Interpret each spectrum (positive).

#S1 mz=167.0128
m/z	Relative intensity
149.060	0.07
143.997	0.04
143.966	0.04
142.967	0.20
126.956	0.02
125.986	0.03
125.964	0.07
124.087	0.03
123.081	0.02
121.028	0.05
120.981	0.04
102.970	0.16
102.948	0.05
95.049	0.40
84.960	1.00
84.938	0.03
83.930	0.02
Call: Reads as inorganic or metal-containing ion. Elutes at 330 s.

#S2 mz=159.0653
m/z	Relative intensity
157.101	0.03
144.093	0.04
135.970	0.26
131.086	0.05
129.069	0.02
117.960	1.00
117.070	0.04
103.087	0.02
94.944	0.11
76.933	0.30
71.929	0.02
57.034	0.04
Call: Reads as inorganic or metal-containing ion. Elutes at 331 s.

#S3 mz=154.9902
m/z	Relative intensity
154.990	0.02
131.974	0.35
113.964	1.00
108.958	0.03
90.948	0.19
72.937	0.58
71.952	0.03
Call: Reads as inorganic or metal-containing ion. Elutes at 331 s.

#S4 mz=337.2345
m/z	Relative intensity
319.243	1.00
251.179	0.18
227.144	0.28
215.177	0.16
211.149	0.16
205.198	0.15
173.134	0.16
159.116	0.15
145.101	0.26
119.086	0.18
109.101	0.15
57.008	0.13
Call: Ion formula probably C18H34NaO4+. Another ion of the same compound would help confirm this. Elutes at 332 s.

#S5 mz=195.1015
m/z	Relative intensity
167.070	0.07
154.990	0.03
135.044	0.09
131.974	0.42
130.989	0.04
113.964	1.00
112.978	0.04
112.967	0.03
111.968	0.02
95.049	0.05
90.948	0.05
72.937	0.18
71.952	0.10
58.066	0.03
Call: C11H15O3+; most likely C11H14O3 as [M+H]+. No structure assigned. Some main peaks are unassigned, so the spectrum may be mixed. Elutes at 334 s.

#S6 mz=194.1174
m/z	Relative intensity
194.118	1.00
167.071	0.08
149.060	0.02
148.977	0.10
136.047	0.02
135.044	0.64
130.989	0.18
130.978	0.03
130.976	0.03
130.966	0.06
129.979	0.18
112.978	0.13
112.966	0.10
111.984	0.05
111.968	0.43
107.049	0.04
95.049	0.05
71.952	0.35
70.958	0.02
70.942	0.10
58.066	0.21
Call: C11H16NO2+; most likely C11H16NO2 as [M]+. No structure assigned. Elutes at 337 s.

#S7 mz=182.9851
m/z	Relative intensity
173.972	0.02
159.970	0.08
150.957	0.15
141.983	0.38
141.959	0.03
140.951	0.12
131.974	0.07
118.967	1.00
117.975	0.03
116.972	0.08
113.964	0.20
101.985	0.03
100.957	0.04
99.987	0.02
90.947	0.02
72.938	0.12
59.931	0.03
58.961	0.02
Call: Reads as inorganic or metal-containing ion. Elutes at 339 s.

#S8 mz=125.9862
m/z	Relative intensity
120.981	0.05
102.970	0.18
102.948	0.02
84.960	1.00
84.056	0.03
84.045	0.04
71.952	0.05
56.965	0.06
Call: Probably not a sample metabolite as such: calcium adduct ion, CaC3H4NO2+. Elutes at 341 s.

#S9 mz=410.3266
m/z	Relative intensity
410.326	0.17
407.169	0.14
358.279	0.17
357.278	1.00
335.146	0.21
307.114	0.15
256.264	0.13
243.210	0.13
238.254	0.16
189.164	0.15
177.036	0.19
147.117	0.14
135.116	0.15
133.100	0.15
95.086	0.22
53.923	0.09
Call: [M+NH4]+ of C24H40O4; a weak lead is ChenoDeoxyCholic acid, CC(CCC(=O)O)C1CCC2C3C(O)CC4CC(O)CCC4(C)C3CCC12C or something close to it. Class: Steroids and steroid derivatives. Elutes at 344 s.
Possible structures for C24H40O4 [M+NH4]+ (probability): CC(CCC(=O)O)C1CCC2C3CCC4CC(O)CCC4(C)C3C(O)CC12C 0.07; 11beta,12beta-Dihydroxy-5beta-cholan-24-oic Acid, CC(CCC(=O)O)C1CCC2C3CCC4CCCCC4(C)C3C(O)C(O)C12C 0.05; Hyodeoxycholic acid, CC(CCC(=O)O)C1CCC2C3CC(O)C4CC(O)CCC4(C)C3CCC12C 0.04; Deoxycholic acid, CC(CCC(=O)O)C1CCC2C3CCC4CC(O)CCC4(C)C3CC(O)C12C 0.04; ChenoDeoxyCholic acid, CC(CCC(=O)O)C1CCC2C3C(O)CC4CC(O)CCC4(C)C3CCC12C 0.03; none of these 0.77
Fragment ions: 410.326 = C24H44NO4+ (precursor); 357.278 = C24H37O2+ (2 H2O + NH3 lost); 256.264 = C16H34NO+ (C8H10O3 lost); 238.254 = C16H32N+ (C8H12O4 lost); 189.164 = C14H21+; 147.117 = C11H15+; 135.116 = C10H15+; 133.100 = C10H13+; 95.086 = C7H11+

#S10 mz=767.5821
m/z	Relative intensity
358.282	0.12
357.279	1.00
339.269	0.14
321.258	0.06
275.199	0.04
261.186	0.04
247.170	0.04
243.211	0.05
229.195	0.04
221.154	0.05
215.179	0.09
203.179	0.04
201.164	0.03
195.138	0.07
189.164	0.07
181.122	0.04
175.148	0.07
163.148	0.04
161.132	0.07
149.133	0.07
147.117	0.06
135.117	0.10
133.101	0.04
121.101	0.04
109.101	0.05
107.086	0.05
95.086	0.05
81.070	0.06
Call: [M+H]+ of C48H78O7; a weak lead is CC(CCC(=O)OC1CCC2(C)C(CCC3C2CC(O)C2(C)C(C(C)CCC(=O)O)CCC32)C1)C1CCC2C3CCC4CC(O)CCC4(C)C3CC(O)C12C or something close to it. Elutes at 346 s.
Fragment ions: 357.279 = C24H37O2+; 339.269 = C24H35O+; 321.258 = C24H33+; 247.170 = C16H23O2+; 243.211 = C18H27+; 229.195 = C17H25+; 221.154 = C14H21O2+; 215.179 = C16H23+; 195.138 = C12H19O2+; 189.164 = C14H21+; 175.148 = C13H19+; 163.148 = C12H19+; 161.132 = C12H17+; 149.133 = C11H17+; 147.117 = C11H15+; 135.117 = C10H15+; 109.101 = C8H13+; 107.086 = C8H11+; 95.086 = C7H11+; 81.070 = C6H9+

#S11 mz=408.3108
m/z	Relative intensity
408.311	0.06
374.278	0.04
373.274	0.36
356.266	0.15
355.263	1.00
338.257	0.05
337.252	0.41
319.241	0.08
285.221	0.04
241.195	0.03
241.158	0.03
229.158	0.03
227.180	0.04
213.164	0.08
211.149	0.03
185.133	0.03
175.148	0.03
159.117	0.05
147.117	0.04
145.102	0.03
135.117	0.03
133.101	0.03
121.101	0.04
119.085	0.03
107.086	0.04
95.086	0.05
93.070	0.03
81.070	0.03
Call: [M+NH4]+ of C24H38O4; a weak lead is 7alpha-hydroxy-3-oxo-5beta-cholan-24-oate, CC(CCC(=O)O)C1CCC2C3C(O)CC4CC(=O)CCC4(C)C3CCC12C or something close to it. Class: Steroids and steroid derivatives. Elutes at 348 s.
Possible structures for C24H38O4 [M+NH4]+ (probability): Apocholic acid, CC(CCC(=O)O)C1CCC2=C3CCC4CC(O)CCC4(C)C3CC(O)C21C 0.30; 7alpha-hydroxy-3-oxo-5beta-cholan-24-oate, CC(CCC(=O)O)C1CCC2C3C(O)CC4CC(=O)CCC4(C)C3CCC12C 0.12; none of these 0.58
Fragment ions: 408.311 = C24H42NO4+ (precursor); 373.274 = C24H37O3+ (H2O + NH3 lost); 355.263 = C24H35O2+ (2 H2O + NH3 lost); 337.252 = C24H33O+ (H9NO3 lost); 319.241 = C24H31+ (H11NO4 lost); 213.164 = C16H21+ (C8H21NO4 lost); 159.117 = C12H15+; 147.117 = C11H15+; 95.086 = C7H11+

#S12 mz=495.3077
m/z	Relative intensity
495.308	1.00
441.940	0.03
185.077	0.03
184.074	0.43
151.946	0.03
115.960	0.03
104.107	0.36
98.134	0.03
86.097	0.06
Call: By mass alone: 104.107 C5H14NO+, 86.097 C5H12N+. Often a marker: 104.107 (choline); isomers are possible. No confident formula. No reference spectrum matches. Elutes at 348 s.

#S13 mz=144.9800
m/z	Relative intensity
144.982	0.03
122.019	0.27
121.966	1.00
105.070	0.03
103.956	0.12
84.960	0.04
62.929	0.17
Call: Reads as inorganic or metal-containing ion. Elutes at 350 s.

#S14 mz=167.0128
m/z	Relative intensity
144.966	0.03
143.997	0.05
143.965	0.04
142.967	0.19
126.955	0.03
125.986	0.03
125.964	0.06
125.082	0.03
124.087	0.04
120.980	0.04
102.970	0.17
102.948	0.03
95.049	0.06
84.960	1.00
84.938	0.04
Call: Reads as inorganic or metal-containing ion. Elutes at 354 s.

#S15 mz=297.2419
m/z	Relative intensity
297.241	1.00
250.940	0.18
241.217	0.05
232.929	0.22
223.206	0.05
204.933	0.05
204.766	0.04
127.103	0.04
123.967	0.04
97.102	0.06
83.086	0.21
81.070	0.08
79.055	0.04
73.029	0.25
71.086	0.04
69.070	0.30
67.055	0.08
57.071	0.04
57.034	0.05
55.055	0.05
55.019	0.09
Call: A weak lead: MG 15:1, C18H34O4, [M+H-H2O]+. Elutes at 355 s.
Fragment ions: 297.241 = C18H33O3+ (precursor); 241.217 = C15H29O2+ (C3H4O lost); 223.206 = C15H27O+ (C3H6O2 lost); 97.102 = C7H13+; 83.086 = C6H11+; 81.070 = C6H9+; 79.055 = C6H7+; 73.029 = C3H5O2+; 71.086 = C5H11+; 69.070 = C5H9+; 67.055 = C5H7+; 57.071 = C4H9+; 57.034 = C3H5O+; 55.055 = C4H7+; 55.019 = C3H3O+

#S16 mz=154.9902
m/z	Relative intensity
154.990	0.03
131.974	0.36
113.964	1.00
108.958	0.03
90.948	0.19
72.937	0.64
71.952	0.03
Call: Reads as inorganic or metal-containing ion. Elutes at 356 s.

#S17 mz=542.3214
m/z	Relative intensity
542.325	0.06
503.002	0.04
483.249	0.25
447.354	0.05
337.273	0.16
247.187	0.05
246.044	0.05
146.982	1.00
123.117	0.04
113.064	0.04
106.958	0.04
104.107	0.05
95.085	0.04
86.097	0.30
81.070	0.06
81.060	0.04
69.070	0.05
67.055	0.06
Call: Likely the lipid LPC 18:2 (C26H50NO7P, [M+Na]+). Elutes at 356 s.
Fragment ions: 542.325 = C26H50NNaO7P+ (precursor); 483.249 = C23H41NaO7P+ (C3H9N lost); 337.273 = C21H37O3+; 146.982 = C2H5NaO4P+; 123.117 = C9H15+; 104.107 = C5H14NO+; 95.085 = C7H11+; 86.097 = C5H12N+; 81.070 = C6H9+; 69.070 = C5H9+; 67.055 = C5H7+

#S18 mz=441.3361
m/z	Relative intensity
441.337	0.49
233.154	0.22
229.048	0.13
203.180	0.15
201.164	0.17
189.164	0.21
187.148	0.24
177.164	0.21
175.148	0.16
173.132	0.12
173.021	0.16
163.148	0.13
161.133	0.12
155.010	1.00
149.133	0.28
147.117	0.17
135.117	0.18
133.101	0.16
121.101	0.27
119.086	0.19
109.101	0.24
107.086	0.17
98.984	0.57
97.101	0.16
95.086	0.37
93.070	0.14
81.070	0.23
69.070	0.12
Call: Composition C29H45O3+; not identified further. A better scan would help confirm this. Elutes at 357 s.
Fragment ions: 441.337 = C29H45O3+ (precursor); 233.154 = C15H21O2+; 203.180 = C15H23+; 201.164 = C15H21+; 189.164 = C14H21+; 187.148 = C14H19+; 177.164 = C13H21+; 175.148 = C13H19+; 173.132 = C13H17+; 163.148 = C12H19+; 161.133 = C12H17+; 149.133 = C11H17+; 147.117 = C11H15+; 135.117 = C10H15+; 133.101 = C10H13+; 121.101 = C9H13+; 119.086 = C9H11+; 109.101 = C8H13+; 107.086 = C8H11+; 97.101 = C7H13+; 95.086 = C7H11+; 93.070 = C7H9+; 81.070 = C6H9+; 69.070 = C5H9+

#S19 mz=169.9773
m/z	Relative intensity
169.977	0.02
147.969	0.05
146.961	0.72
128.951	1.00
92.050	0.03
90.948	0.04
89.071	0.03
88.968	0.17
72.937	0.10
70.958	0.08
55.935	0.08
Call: Reads as inorganic or metal-containing ion. Elutes at 357 s.

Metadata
Sample origin: Rattus
MS platform: Q Exactive
Study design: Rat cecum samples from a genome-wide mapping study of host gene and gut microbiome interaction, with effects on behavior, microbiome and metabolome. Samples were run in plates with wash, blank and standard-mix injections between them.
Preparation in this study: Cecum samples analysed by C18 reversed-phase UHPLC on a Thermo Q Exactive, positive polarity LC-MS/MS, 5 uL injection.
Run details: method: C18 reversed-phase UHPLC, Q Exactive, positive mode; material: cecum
Study: SEED - Rat Cecum
